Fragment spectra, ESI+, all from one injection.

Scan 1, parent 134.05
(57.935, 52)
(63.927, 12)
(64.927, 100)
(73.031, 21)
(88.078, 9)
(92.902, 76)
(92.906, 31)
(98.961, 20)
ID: Likely inorganic or metal-containing ion. Retention 1099 s.

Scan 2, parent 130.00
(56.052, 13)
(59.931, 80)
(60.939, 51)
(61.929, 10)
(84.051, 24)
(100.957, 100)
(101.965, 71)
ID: Likely inorganic or metal-containing ion. Retention 1100 s.

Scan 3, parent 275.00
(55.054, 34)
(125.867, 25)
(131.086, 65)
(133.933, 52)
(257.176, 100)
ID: Likely inorganic or metal-containing ion. A better scan would help confirm this. Retention 1098 s.

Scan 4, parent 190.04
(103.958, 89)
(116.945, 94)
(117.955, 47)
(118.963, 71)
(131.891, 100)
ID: Likely inorganic or metal-containing ion. A better scan would help confirm this. Retention 1101 s.

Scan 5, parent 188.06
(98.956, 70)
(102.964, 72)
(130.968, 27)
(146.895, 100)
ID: Likely inorganic or metal-containing ion. A better scan would help confirm this. Retention 1101 s.

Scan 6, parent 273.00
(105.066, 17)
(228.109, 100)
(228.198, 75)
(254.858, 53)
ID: Likely inorganic or metal-containing ion. A better scan would help confirm this. Retention 1101 s.

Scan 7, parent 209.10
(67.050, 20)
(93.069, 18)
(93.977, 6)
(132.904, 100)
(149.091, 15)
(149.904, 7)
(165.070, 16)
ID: Likely inorganic or metal-containing ion. A better scan would help confirm this. Retention 1098 s.

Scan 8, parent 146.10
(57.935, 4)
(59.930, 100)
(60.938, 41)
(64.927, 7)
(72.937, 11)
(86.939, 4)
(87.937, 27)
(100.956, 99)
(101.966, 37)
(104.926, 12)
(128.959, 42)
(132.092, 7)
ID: Likely inorganic or metal-containing ion. Retention 1099 s.

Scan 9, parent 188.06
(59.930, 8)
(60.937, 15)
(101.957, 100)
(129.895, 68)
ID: Likely inorganic or metal-containing ion. A better scan would help confirm this. Retention 1099 s.

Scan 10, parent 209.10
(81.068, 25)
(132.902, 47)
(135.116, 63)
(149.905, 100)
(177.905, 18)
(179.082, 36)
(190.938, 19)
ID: Likely inorganic or metal-containing ion. A better scan would help confirm this. Retention 1100 s.

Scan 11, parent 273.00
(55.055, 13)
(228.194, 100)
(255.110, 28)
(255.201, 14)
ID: Likely inorganic or metal-containing ion. A better scan would help confirm this. Retention 1098 s.

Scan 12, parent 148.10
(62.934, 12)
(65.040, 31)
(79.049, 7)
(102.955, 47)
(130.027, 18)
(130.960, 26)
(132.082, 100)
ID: Likely inorganic or metal-containing ion. A better scan would help confirm this. Retention 1099 s.

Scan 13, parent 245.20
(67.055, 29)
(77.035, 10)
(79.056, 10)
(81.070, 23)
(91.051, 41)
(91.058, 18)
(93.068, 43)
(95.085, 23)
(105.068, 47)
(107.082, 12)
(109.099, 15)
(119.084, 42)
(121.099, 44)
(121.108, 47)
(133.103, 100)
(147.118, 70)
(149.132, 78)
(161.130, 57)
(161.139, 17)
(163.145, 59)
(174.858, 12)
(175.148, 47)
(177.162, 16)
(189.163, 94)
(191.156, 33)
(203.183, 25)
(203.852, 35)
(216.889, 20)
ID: Likely inorganic or metal-containing ion. A better scan would help confirm this. Retention 1098 s.

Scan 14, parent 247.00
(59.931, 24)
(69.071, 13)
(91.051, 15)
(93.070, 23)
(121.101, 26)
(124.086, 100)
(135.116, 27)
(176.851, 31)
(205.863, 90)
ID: Likely inorganic or metal-containing ion. A better scan would help confirm this. Retention 1098 s.

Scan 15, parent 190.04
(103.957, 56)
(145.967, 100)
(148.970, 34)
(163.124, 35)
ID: Likely inorganic or metal-containing ion. A better scan would help confirm this. Retention 1099 s.

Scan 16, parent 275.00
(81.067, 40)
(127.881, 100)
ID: Likely inorganic or metal-containing ion. A better scan would help confirm this. Retention 1101 s.

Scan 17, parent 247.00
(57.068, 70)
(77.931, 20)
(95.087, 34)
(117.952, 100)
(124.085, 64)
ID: Likely inorganic or metal-containing ion. A better scan would help confirm this. Retention 1100 s.

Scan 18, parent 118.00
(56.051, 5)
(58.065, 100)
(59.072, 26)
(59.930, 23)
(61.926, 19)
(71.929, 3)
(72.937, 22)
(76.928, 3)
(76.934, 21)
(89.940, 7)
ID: Likely inorganic or metal-containing ion. A better scan would help confirm this. Retention 1100 s.

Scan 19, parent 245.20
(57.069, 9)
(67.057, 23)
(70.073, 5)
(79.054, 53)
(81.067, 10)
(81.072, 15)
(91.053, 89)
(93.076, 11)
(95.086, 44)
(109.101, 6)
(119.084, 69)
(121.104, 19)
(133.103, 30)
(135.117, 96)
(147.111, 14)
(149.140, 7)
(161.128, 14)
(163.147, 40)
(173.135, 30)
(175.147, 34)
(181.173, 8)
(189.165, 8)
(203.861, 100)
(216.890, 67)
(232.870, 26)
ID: Likely inorganic or metal-containing ion. A better scan would help confirm this. Retention 1100 s.

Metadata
Organism or sample type: Mus musculus
MS platform: ABI Sciex 5600 TripleTOF
Preparation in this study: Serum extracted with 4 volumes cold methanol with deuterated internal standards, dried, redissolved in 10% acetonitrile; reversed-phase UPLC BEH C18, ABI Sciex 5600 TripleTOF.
Sample: treatment: none (chow diet); material: serum; genotype: wild type; chromatography: Reversed phase; ACQUITY UPLC BEH C18 (100 x 2.1mm,1.7um)
Title: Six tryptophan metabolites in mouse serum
